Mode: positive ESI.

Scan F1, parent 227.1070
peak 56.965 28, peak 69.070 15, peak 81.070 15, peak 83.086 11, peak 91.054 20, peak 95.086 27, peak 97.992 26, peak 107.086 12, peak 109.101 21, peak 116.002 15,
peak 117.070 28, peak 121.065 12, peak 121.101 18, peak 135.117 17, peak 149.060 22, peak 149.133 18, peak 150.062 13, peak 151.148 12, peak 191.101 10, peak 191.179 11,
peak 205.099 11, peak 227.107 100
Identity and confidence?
Precursor loses C6H6 to 149.060. Ion formula probably C15H15O2+. tR 4.8 min.

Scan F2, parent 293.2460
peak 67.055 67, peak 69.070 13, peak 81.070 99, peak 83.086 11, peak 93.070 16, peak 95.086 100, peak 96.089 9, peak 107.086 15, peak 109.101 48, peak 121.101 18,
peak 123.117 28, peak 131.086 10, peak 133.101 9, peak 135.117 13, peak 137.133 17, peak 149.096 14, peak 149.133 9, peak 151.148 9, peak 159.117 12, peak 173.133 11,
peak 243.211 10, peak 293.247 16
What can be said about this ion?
Ion formula probably C19H33O2+. This scan alone may not settle the call. Estimated probability 0.70. tR 4.8 min.

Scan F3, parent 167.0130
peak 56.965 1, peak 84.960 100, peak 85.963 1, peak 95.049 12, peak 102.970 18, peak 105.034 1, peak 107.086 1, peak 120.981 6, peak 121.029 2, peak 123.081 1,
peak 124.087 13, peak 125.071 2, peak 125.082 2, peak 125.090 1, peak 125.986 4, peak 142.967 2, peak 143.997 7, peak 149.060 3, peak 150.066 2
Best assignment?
Likely inorganic or metal-containing ion. Estimated probability 0.80. tR 4.8 min.

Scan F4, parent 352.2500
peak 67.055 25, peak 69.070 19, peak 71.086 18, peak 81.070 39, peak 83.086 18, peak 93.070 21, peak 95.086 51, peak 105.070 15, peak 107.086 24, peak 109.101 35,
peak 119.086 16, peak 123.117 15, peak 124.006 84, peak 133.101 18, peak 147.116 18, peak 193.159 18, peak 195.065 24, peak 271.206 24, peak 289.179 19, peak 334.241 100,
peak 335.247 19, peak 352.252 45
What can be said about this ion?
Precursor loses H2O to 334.241. Likely formula C17H37NO4S ([M+H]+, ion C17H38NO4S+). Estimated probability 0.88. tR 4.9 min.

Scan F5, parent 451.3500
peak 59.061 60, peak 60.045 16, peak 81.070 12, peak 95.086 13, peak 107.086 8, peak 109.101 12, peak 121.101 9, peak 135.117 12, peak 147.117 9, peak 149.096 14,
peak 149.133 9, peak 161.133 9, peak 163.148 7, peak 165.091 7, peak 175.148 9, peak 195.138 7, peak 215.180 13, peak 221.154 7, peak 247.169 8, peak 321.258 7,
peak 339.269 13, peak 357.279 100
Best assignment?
Small ions: 149.133 C11H17+, 147.117 C11H15+, 135.117 C10H15+, 109.101 C8H13+, 95.086 C7H11+, 81.070 C6H9+, 60.045 C2H6NO+, 59.061 C2H7N2+. No formula scored well. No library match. tR 4.9 min.

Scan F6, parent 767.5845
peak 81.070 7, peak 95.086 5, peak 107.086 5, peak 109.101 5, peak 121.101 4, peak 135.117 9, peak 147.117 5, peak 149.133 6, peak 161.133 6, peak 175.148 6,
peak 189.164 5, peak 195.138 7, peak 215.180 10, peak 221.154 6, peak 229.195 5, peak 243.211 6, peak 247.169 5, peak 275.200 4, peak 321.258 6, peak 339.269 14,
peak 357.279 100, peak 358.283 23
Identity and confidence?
[M+H]+ of C48H78O7; a weak lead is CC(CCC(=O)OC1CCC2(C)C(CCC3C2CC(O)C2(C)C(C(C)CCC(=O)O)CCC32)C1)C1CCC2C3CCC4CC(O)CCC4(C)C3CC(O)C12C or something close to it. Likely class: Steroids and steroid derivatives. Estimated probability 0.51. tR 5.0 min.

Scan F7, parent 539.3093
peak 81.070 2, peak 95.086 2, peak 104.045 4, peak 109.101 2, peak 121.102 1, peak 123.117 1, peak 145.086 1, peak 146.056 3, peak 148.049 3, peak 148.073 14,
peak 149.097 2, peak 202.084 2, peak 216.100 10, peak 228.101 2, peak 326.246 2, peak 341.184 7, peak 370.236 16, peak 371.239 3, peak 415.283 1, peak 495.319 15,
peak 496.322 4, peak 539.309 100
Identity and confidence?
Precursor loses CO2 to 495.319. Likely formula C29H44N2O6 ([M+Na]+, ion C29H44N2NaO6+). Estimated probability 0.74. tR 4.9 min.

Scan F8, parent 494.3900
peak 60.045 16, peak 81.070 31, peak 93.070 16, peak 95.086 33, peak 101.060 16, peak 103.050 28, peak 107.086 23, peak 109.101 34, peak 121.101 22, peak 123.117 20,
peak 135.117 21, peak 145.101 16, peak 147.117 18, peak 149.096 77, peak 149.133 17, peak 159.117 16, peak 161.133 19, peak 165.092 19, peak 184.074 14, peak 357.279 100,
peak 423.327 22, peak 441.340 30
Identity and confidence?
Small ions: 135.117 C10H15+, 123.117 C9H15+, 121.101 C9H13+, 109.101 C8H13+, 107.086 C8H11+, 103.050 C3H7N2O2+, 95.086 C7H11+, 81.070 C6H9+. No formula scored well. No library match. tR 4.9 min.

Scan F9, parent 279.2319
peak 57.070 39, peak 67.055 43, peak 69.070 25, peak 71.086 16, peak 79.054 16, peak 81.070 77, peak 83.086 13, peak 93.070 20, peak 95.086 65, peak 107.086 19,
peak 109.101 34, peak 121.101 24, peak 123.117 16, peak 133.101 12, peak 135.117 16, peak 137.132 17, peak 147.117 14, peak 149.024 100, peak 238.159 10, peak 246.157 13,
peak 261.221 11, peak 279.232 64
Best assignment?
Precursor loses H2O to 261.221. Composition C18H31O2+; not identified further. Likely class: Fatty Acyls. Estimated probability 1.00. tR 4.9 min.

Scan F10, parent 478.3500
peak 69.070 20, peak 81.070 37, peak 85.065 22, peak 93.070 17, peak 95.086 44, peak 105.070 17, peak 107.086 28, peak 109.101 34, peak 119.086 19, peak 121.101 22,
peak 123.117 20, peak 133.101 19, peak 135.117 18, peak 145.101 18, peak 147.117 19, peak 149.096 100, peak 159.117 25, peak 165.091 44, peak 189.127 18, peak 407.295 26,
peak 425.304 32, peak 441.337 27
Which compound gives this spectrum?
Likely formula C28H44O5 ([M+NH4]+, ion C28H48NO5+). Estimated probability 0.74. tR 4.9 min.

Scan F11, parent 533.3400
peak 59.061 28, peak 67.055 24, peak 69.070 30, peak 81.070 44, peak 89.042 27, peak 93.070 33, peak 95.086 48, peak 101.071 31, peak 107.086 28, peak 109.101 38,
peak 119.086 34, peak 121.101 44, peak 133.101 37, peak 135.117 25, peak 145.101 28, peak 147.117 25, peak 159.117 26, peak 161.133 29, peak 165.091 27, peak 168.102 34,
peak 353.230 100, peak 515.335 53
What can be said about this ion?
Small ions: 133.101 C10H13+, 121.101 C9H13+, 119.086 C9H11+, 109.101 C8H13+, 101.071 C4H9N2O+, 95.086 C7H11+, 93.070 C7H9+, 81.070 C6H9+. No formula scored well. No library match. tR 4.9 min.

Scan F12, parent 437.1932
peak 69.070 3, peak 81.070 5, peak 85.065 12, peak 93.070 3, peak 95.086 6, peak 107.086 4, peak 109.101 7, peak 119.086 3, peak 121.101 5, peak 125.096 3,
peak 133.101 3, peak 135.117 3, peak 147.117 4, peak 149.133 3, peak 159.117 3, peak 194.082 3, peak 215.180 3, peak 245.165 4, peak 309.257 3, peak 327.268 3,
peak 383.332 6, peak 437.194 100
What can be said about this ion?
Ion formula probably C24H30NaO6+. Estimated probability 0.53. tR 4.9 min.

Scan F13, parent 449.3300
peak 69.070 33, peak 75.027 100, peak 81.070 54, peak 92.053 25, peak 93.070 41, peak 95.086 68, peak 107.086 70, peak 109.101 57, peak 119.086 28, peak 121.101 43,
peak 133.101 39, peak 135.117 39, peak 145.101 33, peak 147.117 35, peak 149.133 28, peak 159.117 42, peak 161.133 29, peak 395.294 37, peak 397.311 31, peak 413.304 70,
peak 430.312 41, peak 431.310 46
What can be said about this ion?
Composition C27H45O5+; not identified further. Likely class: Steroids and steroid derivatives. Estimated probability 0.99. tR 4.9 min.

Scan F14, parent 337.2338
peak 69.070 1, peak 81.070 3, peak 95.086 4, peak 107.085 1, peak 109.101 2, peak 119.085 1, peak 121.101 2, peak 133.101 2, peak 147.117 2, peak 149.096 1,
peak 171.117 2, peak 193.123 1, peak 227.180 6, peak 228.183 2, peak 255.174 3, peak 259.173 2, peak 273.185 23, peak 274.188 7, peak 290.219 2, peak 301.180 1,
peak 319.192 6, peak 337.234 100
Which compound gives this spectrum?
Composition C18H34NaO4+; not identified further. This ion alone may not settle the call. tR 4.9 min.

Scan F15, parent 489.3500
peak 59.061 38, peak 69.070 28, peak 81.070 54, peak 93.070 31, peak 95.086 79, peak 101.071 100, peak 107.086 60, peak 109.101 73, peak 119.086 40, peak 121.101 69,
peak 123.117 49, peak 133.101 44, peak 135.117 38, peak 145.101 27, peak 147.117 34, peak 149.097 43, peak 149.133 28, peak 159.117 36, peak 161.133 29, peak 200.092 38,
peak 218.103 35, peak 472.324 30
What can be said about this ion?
Precursor loses NH3 to 472.324. Small ions: 133.101 C10H13+, 123.117 C9H15+, 121.101 C9H13+, 109.101 C8H13+, 107.086 C8H11+, 101.071 C4H9N2O+, 95.086 C7H11+, 81.070 C6H9+. No formula scored well. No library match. tR 4.8 min.

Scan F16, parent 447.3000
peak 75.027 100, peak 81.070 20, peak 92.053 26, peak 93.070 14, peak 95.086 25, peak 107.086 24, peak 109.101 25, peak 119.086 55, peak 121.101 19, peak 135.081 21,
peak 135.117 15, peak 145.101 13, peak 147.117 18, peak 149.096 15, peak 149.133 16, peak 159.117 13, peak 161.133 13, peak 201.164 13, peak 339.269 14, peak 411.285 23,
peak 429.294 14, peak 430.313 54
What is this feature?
Small ions: 149.133 C11H17+, 147.117 C11H15+, 121.101 C9H13+, 119.086 C9H11+, 109.101 C8H13+, 107.086 C8H11+, 95.086 C7H11+, 81.070 C6H9+. No formula scored well. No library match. tR 4.8 min.

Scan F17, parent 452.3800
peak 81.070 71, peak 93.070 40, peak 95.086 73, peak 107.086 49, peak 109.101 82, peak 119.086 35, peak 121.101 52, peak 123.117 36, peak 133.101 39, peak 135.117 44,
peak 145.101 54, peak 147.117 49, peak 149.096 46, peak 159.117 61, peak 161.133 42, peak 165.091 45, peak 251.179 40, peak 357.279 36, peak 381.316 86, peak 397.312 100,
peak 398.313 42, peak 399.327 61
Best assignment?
Small ions: 159.117 C12H15+, 147.117 C11H15+, 145.101 C11H13+, 121.101 C9H13+, 109.101 C8H13+, 107.086 C8H11+, 95.086 C7H11+, 81.070 C6H9+. No formula scored well. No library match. tR 4.9 min.

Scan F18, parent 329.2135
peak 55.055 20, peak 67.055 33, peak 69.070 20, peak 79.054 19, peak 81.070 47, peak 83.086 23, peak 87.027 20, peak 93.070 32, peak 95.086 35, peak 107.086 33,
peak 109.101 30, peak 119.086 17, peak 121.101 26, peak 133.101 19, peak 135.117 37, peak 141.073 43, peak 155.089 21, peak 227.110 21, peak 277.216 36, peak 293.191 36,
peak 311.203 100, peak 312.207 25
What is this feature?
Precursor loses H2O to 311.203. Small ions: 135.117 C10H15+, 121.101 C9H13+, 109.101 C8H13+, 107.086 C8H11+, 95.086 C7H11+, 93.070 C7H9+, 81.070 C6H9+, 67.055 C5H7+. Tentative formulas, best first: C18H33O3S+ 0.29. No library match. tR 4.9 min.

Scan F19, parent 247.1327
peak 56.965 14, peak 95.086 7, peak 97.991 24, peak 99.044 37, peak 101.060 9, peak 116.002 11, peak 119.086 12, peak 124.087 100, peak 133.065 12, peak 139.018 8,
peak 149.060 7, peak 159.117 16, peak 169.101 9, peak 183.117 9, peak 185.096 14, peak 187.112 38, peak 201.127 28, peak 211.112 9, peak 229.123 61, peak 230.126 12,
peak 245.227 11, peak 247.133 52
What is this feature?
Precursor loses H2O to 229.123, CH2O2 to 201.127, C2H4O2 to 187.112. Composition C15H19O3+; not identified further. Estimated probability 1.00. tR 4.9 min.

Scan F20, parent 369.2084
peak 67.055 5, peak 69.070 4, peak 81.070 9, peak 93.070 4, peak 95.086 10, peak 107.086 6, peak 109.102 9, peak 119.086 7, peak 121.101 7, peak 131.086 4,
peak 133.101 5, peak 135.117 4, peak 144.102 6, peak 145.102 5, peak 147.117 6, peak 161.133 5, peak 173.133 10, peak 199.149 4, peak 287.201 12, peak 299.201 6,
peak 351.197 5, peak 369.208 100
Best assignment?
Precursor loses H2O to 351.197. Small ions: 173.133 C13H17+, 147.117 C11H15+, 121.101 C9H13+, 119.086 C9H11+, 109.102 C8H13+, 107.086 C8H11+, 95.086 C7H11+, 81.070 C6H9+. No formula scored well. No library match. tR 4.9 min.

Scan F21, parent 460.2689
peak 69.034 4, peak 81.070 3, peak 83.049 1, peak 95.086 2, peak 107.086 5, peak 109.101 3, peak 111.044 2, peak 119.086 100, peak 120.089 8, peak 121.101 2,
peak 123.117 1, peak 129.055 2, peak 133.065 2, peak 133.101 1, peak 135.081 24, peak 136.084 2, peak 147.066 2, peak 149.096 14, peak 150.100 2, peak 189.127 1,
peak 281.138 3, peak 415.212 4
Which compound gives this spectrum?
Ion formula probably C26H38NO6+. This scan alone may not settle the call. Estimated probability 0.79. tR 4.8 min.

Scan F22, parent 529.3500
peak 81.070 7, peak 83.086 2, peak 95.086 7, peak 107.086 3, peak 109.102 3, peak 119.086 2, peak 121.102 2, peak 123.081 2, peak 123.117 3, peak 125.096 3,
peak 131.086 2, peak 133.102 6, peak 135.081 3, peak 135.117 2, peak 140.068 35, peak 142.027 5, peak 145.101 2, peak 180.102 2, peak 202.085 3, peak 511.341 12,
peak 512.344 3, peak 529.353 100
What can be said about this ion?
Precursor loses H2O to 511.341. Likely formula C30H50O6 ([M+Na]+, ion C30H50NaO6+). Estimated probability 0.92. tR 4.8 min.

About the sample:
Species: Rattus norvegicus
MS platform: Q Exactive
Material: feces
Project: ONR RatStudy
Keywords: Sleep Deprivation
Repository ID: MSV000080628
